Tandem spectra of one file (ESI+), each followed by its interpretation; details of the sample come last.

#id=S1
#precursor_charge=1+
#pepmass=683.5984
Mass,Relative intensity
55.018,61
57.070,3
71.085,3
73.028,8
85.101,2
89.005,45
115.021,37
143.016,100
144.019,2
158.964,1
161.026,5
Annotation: By mass alone: 73.028 C3H5O2+, 55.018 C3H3O+. Tentative formulas, best first: C42H83O4S+ 0.10. RT = 1370 s

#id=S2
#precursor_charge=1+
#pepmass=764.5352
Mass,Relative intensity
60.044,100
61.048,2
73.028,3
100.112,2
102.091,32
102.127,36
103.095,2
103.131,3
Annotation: By mass alone: 102.127 C6H16N+, 102.091 C5H12NO+, 60.044 C2H6NO+. RT = 1372 s

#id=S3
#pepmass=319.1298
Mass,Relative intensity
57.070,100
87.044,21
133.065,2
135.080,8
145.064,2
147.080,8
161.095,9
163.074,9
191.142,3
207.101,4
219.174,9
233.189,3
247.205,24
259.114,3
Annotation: Tentative formulas, best first: C14H24O6P+ 0.53; C19H20NaO3+ 0.09. If right, neutral C14H23O6P, [M+H]+. Under C14H24O6P+: assigned ions: 163.074 C10H11O2+, 161.095 C11H13O+, 147.080 C10H11O+, 135.080 C9H11O+, 87.044 C4H7O2+, 57.070 C4H9+. RT = 1375 s

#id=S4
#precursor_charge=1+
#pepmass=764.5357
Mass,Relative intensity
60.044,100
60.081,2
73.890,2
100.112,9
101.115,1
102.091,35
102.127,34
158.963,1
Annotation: By mass alone: 102.127 C6H16N+, 102.091 C5H12NO+, 100.112 C6H14N+, 60.044 C2H6NO+. RT = 1375 s

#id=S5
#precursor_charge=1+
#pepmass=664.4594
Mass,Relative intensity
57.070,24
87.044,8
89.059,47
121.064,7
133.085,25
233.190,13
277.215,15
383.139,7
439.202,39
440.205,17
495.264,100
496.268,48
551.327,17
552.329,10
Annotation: Tentative composition C34H66NO11+. RT = 1372 s

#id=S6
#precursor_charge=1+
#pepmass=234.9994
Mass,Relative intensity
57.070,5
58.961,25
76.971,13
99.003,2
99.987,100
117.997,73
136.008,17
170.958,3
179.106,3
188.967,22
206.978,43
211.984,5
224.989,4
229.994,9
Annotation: Likely inorganic or metal-containing ion. (p = 0.80). RT = 1377 s

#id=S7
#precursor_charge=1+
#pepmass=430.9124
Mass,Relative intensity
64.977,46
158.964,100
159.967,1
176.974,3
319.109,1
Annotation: Likely inorganic or metal-containing ion. (p = 0.65). RT = 1373 s

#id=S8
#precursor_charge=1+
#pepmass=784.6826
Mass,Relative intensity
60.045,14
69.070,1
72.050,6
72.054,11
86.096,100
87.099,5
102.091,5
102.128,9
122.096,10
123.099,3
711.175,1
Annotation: By mass alone: 122.096 C8H12N+, 102.128 C6H16N+, 86.096 C5H12N+, 60.045 C2H6NO+. RT = 1375 s

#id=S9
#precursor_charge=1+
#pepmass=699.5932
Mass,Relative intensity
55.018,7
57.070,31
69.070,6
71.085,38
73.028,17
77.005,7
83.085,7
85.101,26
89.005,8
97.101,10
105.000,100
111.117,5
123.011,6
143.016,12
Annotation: Tentative composition C42H83O5S+. (p = 0.72). RT = 1373 s.
Peak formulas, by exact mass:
55.018 C3H3O+
57.070 C4H9+
69.070 C5H9+
71.085 C5H11+
73.028 C3H5O2+
77.005 C2H5OS+
83.085 C6H11+
85.101 C6H13+
89.005 C3H5OS+
97.101 C7H13+
105.000 C3H5O2S+
111.117 C8H15+
123.011 C3H7O3S+
143.016 C6H7O2S+

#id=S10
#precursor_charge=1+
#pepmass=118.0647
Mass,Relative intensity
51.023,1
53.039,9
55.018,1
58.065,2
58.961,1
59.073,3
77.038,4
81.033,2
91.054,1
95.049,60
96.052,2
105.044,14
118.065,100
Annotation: Tentative composition C8H8N+. RT = 1369 s

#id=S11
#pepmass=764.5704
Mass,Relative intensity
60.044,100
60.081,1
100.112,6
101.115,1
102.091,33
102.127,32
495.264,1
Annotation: By mass alone: 102.127 C6H16N+, 102.091 C5H12NO+, 100.112 C6H14N+, 60.044 C2H6NO+. RT = 1371 s

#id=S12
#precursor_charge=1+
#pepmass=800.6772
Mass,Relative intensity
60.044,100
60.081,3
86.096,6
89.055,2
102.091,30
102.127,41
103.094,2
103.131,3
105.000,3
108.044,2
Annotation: By mass alone: 102.127 C6H16N+, 102.091 C5H12NO+, 86.096 C5H12N+, 60.044 C2H6NO+. RT = 1371 s

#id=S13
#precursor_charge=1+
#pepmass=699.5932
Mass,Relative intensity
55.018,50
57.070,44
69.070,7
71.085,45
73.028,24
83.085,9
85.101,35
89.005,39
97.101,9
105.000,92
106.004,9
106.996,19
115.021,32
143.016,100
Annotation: Tentative composition C42H83O5S+. This scan alone may not settle the call. (p = 0.71). RT = 1377 s.
Chance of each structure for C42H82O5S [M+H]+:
octadecyl 3-(3-octadecoxy-3-oxopropyl)sulfinylpropanoate, CCCCCCCCCCCCCCCCCCOC(=O)CCS(=O)CCC(=O)OCCCCCCCCCCCCCCCCCC 17%
none of these 83%
Peak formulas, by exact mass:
55.018 C3H3O+
57.070 C4H9+
69.070 C5H9+
71.085 C5H11+
73.028 C3H5O2+
83.085 C6H11+
85.101 C6H13+
89.005 C3H5OS+
97.101 C7H13+
105.000 C3H5O2S+
115.021 C5H7OS+
143.016 C6H7O2S+

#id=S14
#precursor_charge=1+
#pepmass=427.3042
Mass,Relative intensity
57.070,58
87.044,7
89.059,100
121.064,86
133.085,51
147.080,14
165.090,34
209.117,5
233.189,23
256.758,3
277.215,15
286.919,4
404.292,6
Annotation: [M+H]+ of C24H42O6; a weak lead is CC(C)(C)CC(C)(C)c1ccc(OCCOCCOCCOCCOCCO)cc1 or something close to it. Class: Benzene and substituted derivatives. (p = 0.52). RT = 1370 s.
Chance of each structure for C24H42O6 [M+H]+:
CC(C)(C)CC(C)(C)c1ccc(OCCOCCOCCOCCOCCO)cc1 40%
none of these 60%
Peak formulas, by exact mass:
57.070 C4H9+
87.044 C4H7O2+
121.064 C8H9O+
147.080 C10H11O+
165.090 C10H13O2+
209.117 C12H17O3+
233.189 C16H25O+ (loss of C8H18O5)
277.215 C18H29O2+ (loss of C6H14O4)

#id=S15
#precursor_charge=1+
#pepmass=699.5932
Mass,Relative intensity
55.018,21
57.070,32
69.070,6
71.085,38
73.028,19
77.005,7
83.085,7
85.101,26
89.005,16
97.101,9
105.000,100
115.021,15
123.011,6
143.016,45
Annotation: Tentative composition C42H83O5S+. This scan alone may not settle the call. (p = 0.71). RT = 1371 s.
Chance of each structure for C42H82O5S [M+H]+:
octadecyl 3-(3-octadecoxy-3-oxopropyl)sulfinylpropanoate, CCCCCCCCCCCCCCCCCCOC(=O)CCS(=O)CCC(=O)OCCCCCCCCCCCCCCCCCC 17%
none of these 83%
Peak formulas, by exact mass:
55.018 C3H3O+
57.070 C4H9+
69.070 C5H9+
71.085 C5H11+
73.028 C3H5O2+
77.005 C2H5OS+
83.085 C6H11+
85.101 C6H13+
89.005 C3H5OS+
97.101 C7H13+
105.000 C3H5O2S+
115.021 C5H7OS+
123.011 C3H7O3S+
143.016 C6H7O2S+

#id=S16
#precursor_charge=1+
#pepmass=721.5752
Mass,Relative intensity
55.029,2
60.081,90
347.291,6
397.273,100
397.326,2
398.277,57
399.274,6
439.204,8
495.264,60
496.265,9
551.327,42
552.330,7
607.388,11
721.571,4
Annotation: Tentative composition C42H82NaO5S+. Another ion of the same compound would help confirm this. Much of the strong signal is not assigned to this ion. RT = 1375 s

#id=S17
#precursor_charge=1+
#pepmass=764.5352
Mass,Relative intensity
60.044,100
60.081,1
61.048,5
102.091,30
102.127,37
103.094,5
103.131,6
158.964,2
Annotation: By mass alone: 102.127 C6H16N+, 102.091 C5H12NO+, 60.044 C2H6NO+. RT = 1374 s

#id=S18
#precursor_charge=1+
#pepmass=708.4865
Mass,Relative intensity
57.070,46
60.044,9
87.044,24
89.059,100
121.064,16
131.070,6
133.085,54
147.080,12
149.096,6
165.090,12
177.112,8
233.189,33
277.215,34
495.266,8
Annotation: [M+NH4]+ of C36H66O12, probably Octoxynol-11, CC(C)(C)CC(C)(C)c1ccc(OCCOCCOCCOCCOCCOCCOCCOCCOCCOCCOCCO)cc1. Class: Benzene and substituted derivatives. (p = 0.76). RT = 1377 s.
Chance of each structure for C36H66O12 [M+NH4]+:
Octoxynol-11, CC(C)(C)CC(C)(C)c1ccc(OCCOCCOCCOCCOCCOCCOCCOCCOCCOCCOCCO)cc1 76%
CCCCCCCCc1ccc(OCCOCCOCCOCCOCCOCCOCCOCCOCCOCCOCCO)cc1 3%
none of these 21%
Peak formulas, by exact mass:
57.070 C4H9+ (piece *C(C)(C)C)
87.044 C4H7O2+
89.059 C4H9O2+ (piece *CCOCCO)
121.064 C8H9O+
131.070 C6H11O3+
133.085 C6H13O3+ (piece *CCOCCOCCO)
147.080 C10H11O+
149.096 C10H13O+
165.090 C10H13O2+
177.112 C8H17O4+ (piece *CCOCCOCCOCCO)
233.189 C16H25O+ (piece *CCOc1ccc(C(C)(C)CC(C)(C)C)cc1)
277.215 C18H29O2+ (piece *CCOCCOc1ccc(C(C)(C)CC(C)(C)C)cc1)

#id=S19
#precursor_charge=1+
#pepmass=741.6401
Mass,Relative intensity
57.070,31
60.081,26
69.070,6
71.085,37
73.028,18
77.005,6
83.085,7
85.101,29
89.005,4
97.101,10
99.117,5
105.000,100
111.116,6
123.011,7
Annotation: By mass alone: 111.116 C8H15+, 97.101 C7H13+, 85.101 C6H13+, 83.085 C6H11+, 73.028 C3H5O2+, 71.085 C5H11+, 69.070 C5H9+, 60.081 C3H10N+, 57.070 C4H9+. RT = 1370 s

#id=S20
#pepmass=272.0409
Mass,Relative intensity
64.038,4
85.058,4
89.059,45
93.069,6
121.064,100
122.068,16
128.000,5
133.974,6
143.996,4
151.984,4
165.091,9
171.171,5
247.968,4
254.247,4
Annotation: By mass alone: 121.064 C8H9O+, 93.069 C7H9+, 89.059 C4H9O2+. RT = 1372 s

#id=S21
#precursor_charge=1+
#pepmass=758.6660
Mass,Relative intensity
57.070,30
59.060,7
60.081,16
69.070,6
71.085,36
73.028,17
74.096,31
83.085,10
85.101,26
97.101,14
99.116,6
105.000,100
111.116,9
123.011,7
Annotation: By mass alone: 111.116 C8H15+, 99.116 C7H15+, 97.101 C7H13+, 85.101 C6H13+, 83.085 C6H11+, 74.096 C4H12N+, 73.028 C3H5O2+, 71.085 C5H11+, 69.070 C5H9+, 60.081 C3H10N+, 59.060 C2H7N2+, 57.070 C4H9+. Tentative formulas, best first: C45H92NO5S+ 0.34. RT = 1368 s

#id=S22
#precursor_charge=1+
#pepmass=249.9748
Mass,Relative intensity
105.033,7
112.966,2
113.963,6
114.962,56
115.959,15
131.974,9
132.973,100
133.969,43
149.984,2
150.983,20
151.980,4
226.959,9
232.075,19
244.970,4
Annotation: Likely inorganic or metal-containing ion. (p = 0.80). RT = 1372 s

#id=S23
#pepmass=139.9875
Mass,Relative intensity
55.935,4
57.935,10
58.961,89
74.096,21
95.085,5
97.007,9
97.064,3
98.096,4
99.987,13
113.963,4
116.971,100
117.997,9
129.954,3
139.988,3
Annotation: Likely inorganic or metal-containing ion. (p = 0.65). RT = 1373 s

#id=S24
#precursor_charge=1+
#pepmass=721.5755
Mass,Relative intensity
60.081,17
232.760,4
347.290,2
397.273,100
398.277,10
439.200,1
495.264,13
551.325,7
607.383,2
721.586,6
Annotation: Tentative composition C42H82NaO5S+. Another ion of the same compound would help confirm this. (p = 0.71). RT = 1371 s.
Peak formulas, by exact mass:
397.273 C21H42NaO3S+

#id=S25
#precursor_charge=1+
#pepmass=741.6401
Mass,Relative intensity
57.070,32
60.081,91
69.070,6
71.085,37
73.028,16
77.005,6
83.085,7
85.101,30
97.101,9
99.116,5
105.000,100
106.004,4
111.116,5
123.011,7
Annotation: By mass alone: 99.116 C7H15+, 97.101 C7H13+, 85.101 C6H13+, 83.085 C6H11+, 73.028 C3H5O2+, 71.085 C5H11+, 69.070 C5H9+, 60.081 C3H10N+, 57.070 C4H9+. RT = 1371 s

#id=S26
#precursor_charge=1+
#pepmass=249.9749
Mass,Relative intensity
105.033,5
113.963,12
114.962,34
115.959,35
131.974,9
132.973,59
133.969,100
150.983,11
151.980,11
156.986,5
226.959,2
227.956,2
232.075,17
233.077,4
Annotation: Likely inorganic or metal-containing ion. (p = 0.80). RT = 1369 s

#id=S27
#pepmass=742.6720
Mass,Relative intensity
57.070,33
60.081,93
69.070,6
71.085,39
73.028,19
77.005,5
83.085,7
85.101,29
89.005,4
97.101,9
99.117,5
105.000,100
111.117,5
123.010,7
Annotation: By mass alone: 111.117 C8H15+, 99.117 C7H15+, 97.101 C7H13+, 85.101 C6H13+, 83.085 C6H11+, 73.028 C3H5O2+, 71.085 C5H11+, 69.070 C5H9+, 60.081 C3H10N+, 57.070 C4H9+. Tentative formulas, best first: C45H92NO4S+ 0.24. RT = 1368 s

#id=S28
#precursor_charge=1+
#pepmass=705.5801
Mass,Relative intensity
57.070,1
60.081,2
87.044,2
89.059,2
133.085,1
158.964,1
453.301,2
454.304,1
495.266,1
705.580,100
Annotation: By mass alone: 133.085 C6H13O3+, 89.059 C4H9O2+, 87.044 C4H7O2+, 60.081 C3H10N+, 57.070 C4H9+. RT = 1376 s

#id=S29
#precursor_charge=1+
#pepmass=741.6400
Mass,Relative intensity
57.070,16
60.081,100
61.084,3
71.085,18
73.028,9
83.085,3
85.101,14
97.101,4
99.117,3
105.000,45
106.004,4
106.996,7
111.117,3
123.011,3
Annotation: By mass alone: 85.101 C6H13+, 73.028 C3H5O2+, 71.085 C5H11+, 60.081 C3H10N+, 57.070 C4H9+. RT = 1377 s

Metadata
Organism or sample type: Staphylococcus aureus
Mass spectrometer: Q Exactive Plus
Extract: trypsin digest in MeOH/H2O 1:1
Strain: SA113
Material: purified lipoprotein Lpl1 tryptic digest
Data set: Staphylococcus aureus lipopeptides
MassIVE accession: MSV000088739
